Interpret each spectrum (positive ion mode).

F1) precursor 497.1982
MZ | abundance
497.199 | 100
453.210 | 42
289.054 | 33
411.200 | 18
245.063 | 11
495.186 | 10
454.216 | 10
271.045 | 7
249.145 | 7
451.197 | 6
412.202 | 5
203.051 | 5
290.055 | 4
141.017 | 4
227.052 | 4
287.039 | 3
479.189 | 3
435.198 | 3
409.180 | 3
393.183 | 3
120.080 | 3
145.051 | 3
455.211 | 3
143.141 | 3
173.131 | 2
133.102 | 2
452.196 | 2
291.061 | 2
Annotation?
Ion C22H34NaO11+, likely [M+Na]+ of C22H34O11; structure open. Estimated probability 0.89. Elutes at 216 s.
Peaks:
- 497.199 C22H34NaO11+ (precursor)
- 479.189 C22H32NaO10+ (H2O lost)
- 453.210 C21H34NaO9+ (CO2 lost)
- 435.198 C21H32NaO8+ (CH2O3 lost)
- 411.200 C21H31O8+ (CH3NaO3 lost)
- 289.054 C11H13O9+
- 287.039 C11H11O9+
- 271.045 C11H11O8+
- 249.145 C13H22NaO3+
- 245.063 C8H14NaO7+
- 227.052 C8H12NaO6+
- 173.131 C13H17+
- 141.017 C6H5O4+

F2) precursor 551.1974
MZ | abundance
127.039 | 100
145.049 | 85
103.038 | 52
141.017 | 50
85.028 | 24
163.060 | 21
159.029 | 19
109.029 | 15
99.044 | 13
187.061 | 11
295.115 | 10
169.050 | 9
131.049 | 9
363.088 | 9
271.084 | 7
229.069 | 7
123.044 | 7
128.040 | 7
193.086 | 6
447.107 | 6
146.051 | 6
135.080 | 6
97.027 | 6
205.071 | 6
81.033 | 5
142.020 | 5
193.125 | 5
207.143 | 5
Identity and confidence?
Best ion formula, uncertain: C23H35O15+. Estimated probability 0.59. Elutes at 214 s.
Peaks:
- 205.071 C8H13O6+
- 193.086 C11H13O3+
- 169.050 C8H9O4+
- 163.060 C6H11O5+
- 159.029 C6H7O5+
- 145.049 C6H9O4+
- 141.017 C6H5O4+
- 135.080 C9H11O+
- 131.049 C9H7O+
- 127.039 C6H7O3+
- 123.044 C7H7O2+
- 109.029 C6H5O2+
- 103.038 C4H7O3+
- 99.044 C5H7O2+
- 85.028 C4H5O2+
- 81.033 C5H5O+

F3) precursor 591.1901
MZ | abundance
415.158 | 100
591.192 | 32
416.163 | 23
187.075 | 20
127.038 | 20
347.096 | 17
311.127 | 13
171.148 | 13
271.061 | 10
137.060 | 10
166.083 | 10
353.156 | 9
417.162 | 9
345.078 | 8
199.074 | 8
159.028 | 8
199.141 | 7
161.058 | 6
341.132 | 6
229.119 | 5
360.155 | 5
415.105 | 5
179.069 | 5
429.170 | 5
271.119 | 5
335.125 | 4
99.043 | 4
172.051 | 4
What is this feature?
Losses from the precursor: C6H8O6 to 415.158. Low-mass fragments fit 127.038 C6H7O3+. No formula scored well. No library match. Elutes at 212 s.

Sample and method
Organism listed for the study: Homo sapiens
MS platform: maXis
Extract: ethanol
Material: celery
Method: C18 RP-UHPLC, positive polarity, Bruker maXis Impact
Dataset: CIAO C18-LC-MS/MS Positive Polarity
